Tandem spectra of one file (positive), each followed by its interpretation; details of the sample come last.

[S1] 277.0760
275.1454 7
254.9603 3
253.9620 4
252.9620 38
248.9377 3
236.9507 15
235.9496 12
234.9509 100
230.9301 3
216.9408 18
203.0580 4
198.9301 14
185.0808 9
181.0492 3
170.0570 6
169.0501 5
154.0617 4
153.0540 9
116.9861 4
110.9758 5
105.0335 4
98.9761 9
The ion is C12H13N4O2S+. This scan alone may not settle the call. Some main peaks are unassigned, so the spectrum may be mixed. tR 2.4 min.

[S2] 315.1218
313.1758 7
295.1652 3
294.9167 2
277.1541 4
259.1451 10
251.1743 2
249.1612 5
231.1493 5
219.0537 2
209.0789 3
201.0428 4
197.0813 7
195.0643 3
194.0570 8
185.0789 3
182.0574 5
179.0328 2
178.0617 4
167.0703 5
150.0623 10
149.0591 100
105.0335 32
[M+H]+ of C18H18O5, probably Diethylene glycol dibenzoate, O=C(OCCOCCOC(=O)c1ccccc1)c1ccccc1. This scan alone may not settle the call. tR 2.5 min.
Peak formulas, by exact mass: 105.0335 C7H5O+ benzoyl; 149.0591 C9H9O2+; 167.0703 C9H11O3+; 197.0813 C10H13O4+
Candidates for C18H18O5 [M+H]+, with the chance of each: Diethylene glycol dibenzoate, O=C(OCCOCCOC(=O)c1ccccc1)c1ccccc1 78%; something else 22%

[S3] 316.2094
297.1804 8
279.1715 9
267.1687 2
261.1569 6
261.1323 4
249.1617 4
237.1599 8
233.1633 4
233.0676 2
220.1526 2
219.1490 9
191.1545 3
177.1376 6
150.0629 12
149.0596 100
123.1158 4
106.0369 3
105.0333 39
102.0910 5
Best ion formula, uncertain: C16H30NO5+. tR 2.0 min.
Peak formulas, by exact mass: 105.0333 C7H5O+; 149.0596 C9H9O2+

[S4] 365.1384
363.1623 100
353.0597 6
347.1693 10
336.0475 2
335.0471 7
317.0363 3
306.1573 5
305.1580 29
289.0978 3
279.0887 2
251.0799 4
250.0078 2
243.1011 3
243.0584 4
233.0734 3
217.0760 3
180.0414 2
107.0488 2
Best ion formula, uncertain: C20H22NaO5+. This ion alone may not settle the call. Some main peaks are unassigned, so the spectrum may be mixed. tR 2.6 min.

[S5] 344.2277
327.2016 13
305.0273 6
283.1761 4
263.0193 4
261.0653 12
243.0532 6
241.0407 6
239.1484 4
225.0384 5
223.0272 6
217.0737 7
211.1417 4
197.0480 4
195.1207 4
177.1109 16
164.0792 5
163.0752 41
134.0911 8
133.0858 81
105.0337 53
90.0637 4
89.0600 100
[M+NH4]+ of C14H30O8, probably heptaethylene glycol, OCCOCCOCCOCCOCCOCCOCCO. tR 2.6 min.
Peak formulas, by exact mass: 89.0600 C4H9O2+; 105.0337 C7H5O+; 133.0858 C6H13O3+; 163.0752 C10H11O2+; 177.1109 C8H17O4+; 239.1484 C10H23O6+; 283.1761 C12H27O7+ (loss of C2H7NO); 327.2016 C14H31O8+ (loss of NH3)
Candidates for C14H30O8 [M+NH4]+, with the chance of each: heptaethylene glycol, OCCOCCOCCOCCOCCOCCOCCO 73%; something else 27%

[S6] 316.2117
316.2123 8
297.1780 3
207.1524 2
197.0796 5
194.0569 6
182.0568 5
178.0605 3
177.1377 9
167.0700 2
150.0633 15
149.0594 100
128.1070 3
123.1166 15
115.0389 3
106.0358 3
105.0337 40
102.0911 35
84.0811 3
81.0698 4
Likely formula C16H29NO5 ([M+H]+, ion C16H30NO5+). This scan alone may not settle the call. tR 2.4 min.
Peak formulas, by exact mass: 102.0911 C5H12NO+; 105.0337 C7H5O+; 123.1166 C9H15+; 149.0594 C9H9O2+; 316.2123 C16H30NO5+ (precursor)
Candidates for C16H29NO5 [M+H]+, with the chance of each: COC(=O)CCC(=O)OCCN1C(C)(C)CC(O)CC1(C)C 9%; CC1(C)CC(OC(=O)CCCC(=O)O)CC(C)(C)N1CCO (in silico) 3%; something else 88%

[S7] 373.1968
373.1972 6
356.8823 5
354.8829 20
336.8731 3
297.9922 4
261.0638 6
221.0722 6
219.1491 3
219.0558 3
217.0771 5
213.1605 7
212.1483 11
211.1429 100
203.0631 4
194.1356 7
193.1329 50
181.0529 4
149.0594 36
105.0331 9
Best ion formula, uncertain: C17H29N2O7+. tR 2.2 min.
Peak formulas, by exact mass: 105.0331 C7H5O+; 149.0594 C9H9O2+; 193.1329 C11H17N2O+; 211.1429 C11H19N2O2+; 213.1605 C11H21N2O2+; 373.1972 C17H29N2O7+ (precursor)

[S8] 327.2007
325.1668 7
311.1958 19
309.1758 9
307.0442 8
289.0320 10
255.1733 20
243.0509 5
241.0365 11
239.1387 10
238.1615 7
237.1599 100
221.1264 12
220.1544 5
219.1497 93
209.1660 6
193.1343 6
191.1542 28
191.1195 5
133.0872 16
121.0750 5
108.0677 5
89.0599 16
Best ion formula, uncertain: C14H31O8+. Some main peaks are unassigned, so the spectrum may be mixed. tR 2.6 min.

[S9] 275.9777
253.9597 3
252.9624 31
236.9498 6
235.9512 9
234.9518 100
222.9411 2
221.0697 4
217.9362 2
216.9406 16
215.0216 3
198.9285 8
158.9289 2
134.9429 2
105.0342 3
Reads as inorganic or metal-containing ion. tR 2.2 min.

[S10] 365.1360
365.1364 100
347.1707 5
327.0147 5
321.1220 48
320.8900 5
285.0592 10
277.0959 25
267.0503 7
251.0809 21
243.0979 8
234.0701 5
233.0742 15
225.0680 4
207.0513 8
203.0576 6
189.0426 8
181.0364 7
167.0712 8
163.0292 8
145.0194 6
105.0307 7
Reads as metal adduct ion. tR 2.0 min.

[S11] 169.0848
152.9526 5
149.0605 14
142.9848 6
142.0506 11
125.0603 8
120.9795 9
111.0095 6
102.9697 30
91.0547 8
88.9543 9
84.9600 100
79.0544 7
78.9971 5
Best ion formula, uncertain: C9H13O3+. This ion alone may not settle the call. Some main peaks are unassigned, so the spectrum may be mixed. tR 2.3 min.

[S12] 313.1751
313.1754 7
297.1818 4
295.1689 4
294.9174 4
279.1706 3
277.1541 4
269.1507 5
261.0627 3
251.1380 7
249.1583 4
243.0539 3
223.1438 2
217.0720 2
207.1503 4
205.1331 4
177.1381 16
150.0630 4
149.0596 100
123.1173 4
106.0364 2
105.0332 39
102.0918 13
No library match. Candidate ion formulas, none certain: C15H25N2O5+ 0.16. tR 2.3 min.

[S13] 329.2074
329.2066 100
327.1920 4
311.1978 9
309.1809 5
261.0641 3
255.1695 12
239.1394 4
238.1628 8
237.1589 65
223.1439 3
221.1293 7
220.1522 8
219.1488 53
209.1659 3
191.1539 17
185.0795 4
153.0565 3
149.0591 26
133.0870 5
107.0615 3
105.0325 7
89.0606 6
Best ion formula, uncertain: C14H31O8+. What was isolated is the M+2 isotope of that ion. tR 2.5 min.

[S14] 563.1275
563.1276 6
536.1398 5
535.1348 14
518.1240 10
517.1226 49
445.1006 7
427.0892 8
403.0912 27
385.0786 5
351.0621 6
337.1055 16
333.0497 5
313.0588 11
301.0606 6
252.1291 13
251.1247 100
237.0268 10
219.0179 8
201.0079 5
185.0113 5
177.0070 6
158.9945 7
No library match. Candidate ion formulas, none certain: C28H23N2O11+ 0.08. Precursor loses CO to 535.1348, CH2O2 to 517.1226. tR 2.5 min.

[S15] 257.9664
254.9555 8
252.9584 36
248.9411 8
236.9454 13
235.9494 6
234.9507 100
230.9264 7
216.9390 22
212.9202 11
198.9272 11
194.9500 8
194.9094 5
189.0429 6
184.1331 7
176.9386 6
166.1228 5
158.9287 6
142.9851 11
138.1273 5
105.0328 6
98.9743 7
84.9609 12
Reads as inorganic or metal-containing ion. tR 2.3 min.

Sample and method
Species: Homo sapiens
Mass spectrometer: impact
Study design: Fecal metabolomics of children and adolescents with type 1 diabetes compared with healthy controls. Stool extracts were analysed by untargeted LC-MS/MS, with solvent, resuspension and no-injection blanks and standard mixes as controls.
Extract: methanol-water (1:1)
Method: C18 reverse phase, positive ESI, Bruker Maxis Impact
Clinical group: type 1 diabetes
Material: feces
Study: SEED Grants - - Fecal
Keywords: GNPS, SEED Grants, Metabolomics, Fecal
